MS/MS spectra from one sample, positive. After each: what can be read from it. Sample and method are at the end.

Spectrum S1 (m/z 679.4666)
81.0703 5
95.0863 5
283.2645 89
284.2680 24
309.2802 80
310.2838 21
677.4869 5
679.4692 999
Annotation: Small ions: 95.0863 C7H11+, 81.0703 C6H9+. No confident formula. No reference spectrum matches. Retention 1558 s.

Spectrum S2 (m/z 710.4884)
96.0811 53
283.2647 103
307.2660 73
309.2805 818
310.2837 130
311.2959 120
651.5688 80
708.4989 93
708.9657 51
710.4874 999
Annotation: Small ions: 96.0811 C6H10N+. No confident formula. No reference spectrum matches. Retention 1584 s.

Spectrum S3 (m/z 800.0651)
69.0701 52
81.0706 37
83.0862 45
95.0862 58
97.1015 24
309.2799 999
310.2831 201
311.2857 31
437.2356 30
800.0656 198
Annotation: Small ions: 95.0862 C7H11+, 69.0701 C5H9+. No confident formula. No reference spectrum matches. Retention 1634 s.

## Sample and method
The study covers: Alphaproteobacteria, Gammaproteobacteria, Epsilonproteobacteria, Rubrobacteridae
Mass spectrometer: maXis
Method: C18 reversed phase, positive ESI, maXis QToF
Material: bacterial cells
Extract: acetone extract of biomass
Study: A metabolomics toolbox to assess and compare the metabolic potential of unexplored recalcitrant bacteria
